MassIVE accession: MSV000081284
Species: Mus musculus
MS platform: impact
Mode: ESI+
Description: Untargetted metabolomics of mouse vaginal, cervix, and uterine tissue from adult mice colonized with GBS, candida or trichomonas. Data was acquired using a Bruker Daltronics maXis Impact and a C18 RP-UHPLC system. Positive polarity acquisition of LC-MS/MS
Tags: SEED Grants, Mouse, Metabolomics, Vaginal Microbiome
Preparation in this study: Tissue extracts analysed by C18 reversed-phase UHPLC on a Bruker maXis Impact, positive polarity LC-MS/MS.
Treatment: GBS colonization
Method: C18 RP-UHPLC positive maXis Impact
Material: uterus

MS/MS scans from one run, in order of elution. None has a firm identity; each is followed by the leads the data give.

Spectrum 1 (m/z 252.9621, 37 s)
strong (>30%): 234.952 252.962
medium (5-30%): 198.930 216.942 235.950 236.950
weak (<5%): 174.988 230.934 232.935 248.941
Reads as inorganic or metal-containing ion. Estimated probability 0.80.

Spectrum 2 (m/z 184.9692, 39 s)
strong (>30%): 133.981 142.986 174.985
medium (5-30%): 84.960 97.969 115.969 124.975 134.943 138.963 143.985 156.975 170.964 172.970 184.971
Reads as inorganic or metal-containing ion. Estimated probability 0.80.

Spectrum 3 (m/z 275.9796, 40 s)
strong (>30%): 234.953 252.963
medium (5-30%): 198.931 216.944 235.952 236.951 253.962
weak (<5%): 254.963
Reads as inorganic or metal-containing ion. Estimated probability 0.80.

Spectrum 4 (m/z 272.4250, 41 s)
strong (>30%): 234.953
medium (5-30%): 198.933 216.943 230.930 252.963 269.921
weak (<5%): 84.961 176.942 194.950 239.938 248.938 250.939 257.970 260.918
Reads as inorganic or metal-containing ion. Estimated probability 0.80.

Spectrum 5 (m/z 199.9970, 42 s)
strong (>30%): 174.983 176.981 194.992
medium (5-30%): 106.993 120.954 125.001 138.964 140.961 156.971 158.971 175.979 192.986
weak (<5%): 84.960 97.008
Reads as inorganic or metal-containing ion. Estimated probability 0.80.

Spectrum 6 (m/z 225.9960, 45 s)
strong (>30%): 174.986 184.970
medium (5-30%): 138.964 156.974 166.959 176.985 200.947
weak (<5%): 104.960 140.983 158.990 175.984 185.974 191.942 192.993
Reads as inorganic or metal-containing ion. Estimated probability 0.80.

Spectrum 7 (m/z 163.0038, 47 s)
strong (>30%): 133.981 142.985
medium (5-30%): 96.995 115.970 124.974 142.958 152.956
Reads as inorganic or metal-containing ion. Estimated probability 0.80.

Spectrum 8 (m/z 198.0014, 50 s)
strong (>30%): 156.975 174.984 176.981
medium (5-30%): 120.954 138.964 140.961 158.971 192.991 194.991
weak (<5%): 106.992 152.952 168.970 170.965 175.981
Reads as inorganic or metal-containing ion. Estimated probability 0.80.

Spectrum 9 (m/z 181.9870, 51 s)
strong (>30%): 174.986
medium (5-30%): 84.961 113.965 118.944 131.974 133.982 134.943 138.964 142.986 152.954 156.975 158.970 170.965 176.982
Reads as inorganic or metal-containing ion. Estimated probability 0.80.

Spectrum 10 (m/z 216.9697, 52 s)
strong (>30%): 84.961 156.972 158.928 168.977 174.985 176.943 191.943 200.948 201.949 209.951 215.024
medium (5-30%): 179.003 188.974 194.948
Reads as inorganic or metal-containing ion. Estimated probability 0.80.

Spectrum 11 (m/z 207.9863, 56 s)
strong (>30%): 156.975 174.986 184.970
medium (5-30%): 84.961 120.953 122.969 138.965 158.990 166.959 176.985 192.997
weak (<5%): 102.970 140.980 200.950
Reads as inorganic or metal-containing ion. Estimated probability 0.80.

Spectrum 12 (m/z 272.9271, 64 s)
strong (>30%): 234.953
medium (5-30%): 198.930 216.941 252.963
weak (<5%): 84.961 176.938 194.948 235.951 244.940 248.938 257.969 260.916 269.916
Reads as inorganic or metal-containing ion. Estimated probability 0.80.

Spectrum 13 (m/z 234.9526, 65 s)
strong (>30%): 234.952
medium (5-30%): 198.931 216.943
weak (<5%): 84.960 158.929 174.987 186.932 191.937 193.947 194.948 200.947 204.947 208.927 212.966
Reads as inorganic or metal-containing ion. Estimated probability 0.80.

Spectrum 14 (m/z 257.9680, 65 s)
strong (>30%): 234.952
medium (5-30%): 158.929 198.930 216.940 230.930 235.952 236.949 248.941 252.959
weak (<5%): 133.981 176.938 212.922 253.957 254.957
Reads as inorganic or metal-containing ion. Estimated probability 0.80.

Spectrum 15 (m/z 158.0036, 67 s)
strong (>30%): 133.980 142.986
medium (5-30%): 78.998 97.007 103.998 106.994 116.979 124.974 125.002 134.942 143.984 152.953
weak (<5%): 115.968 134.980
Reads as inorganic or metal-containing ion. Estimated probability 0.80.

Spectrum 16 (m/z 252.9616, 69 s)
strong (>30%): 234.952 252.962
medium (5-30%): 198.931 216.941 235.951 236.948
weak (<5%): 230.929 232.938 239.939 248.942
Reads as inorganic or metal-containing ion. Estimated probability 0.80.

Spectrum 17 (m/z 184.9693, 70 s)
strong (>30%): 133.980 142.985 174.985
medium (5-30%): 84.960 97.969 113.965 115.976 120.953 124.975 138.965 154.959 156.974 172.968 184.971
Reads as inorganic or metal-containing ion. Estimated probability 0.80.

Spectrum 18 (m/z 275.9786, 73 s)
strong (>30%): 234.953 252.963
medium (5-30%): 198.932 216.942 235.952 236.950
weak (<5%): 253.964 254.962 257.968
Reads as inorganic or metal-containing ion. Estimated probability 0.80.

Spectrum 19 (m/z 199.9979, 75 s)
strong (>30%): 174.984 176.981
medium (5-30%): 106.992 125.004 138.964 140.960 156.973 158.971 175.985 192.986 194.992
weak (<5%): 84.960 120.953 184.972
Reads as inorganic or metal-containing ion. Estimated probability 0.80.

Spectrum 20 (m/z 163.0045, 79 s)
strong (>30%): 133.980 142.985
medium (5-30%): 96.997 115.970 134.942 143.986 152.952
Reads as inorganic or metal-containing ion. Estimated probability 0.80.

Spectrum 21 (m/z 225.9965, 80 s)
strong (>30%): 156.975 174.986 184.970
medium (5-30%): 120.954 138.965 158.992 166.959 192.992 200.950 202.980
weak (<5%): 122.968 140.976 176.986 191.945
Reads as inorganic or metal-containing ion. Estimated probability 0.80.

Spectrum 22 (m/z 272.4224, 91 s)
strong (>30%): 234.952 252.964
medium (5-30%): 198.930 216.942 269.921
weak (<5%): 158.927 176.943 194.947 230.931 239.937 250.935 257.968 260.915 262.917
Reads as inorganic or metal-containing ion. Estimated probability 0.80.

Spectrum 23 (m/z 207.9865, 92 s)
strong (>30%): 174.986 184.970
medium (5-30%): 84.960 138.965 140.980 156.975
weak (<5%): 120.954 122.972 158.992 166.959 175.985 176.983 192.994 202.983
Reads as inorganic or metal-containing ion. Estimated probability 0.80.

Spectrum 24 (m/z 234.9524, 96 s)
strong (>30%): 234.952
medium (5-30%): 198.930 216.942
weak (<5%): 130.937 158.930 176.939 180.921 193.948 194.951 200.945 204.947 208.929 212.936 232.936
Reads as inorganic or metal-containing ion. Estimated probability 0.80.

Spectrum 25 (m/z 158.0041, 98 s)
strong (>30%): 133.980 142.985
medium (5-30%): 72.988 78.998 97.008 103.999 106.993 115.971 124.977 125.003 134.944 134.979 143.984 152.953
Reads as inorganic or metal-containing ion. Estimated probability 0.80.

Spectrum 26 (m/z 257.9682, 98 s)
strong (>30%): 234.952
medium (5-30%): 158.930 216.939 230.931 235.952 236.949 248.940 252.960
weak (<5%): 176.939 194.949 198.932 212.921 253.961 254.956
Reads as inorganic or metal-containing ion. Estimated probability 0.80.

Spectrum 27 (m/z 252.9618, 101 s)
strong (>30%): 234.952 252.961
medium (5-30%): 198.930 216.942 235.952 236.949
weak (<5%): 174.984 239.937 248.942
Reads as inorganic or metal-containing ion. Estimated probability 0.80.

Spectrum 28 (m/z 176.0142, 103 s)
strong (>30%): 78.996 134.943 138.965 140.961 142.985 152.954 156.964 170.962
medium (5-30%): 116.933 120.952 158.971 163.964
Reads as inorganic or metal-containing ion. Estimated probability 0.80.

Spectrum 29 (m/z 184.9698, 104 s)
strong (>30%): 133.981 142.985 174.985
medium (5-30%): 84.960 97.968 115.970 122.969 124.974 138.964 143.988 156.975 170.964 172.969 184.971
Reads as inorganic or metal-containing ion. Estimated probability 0.80.
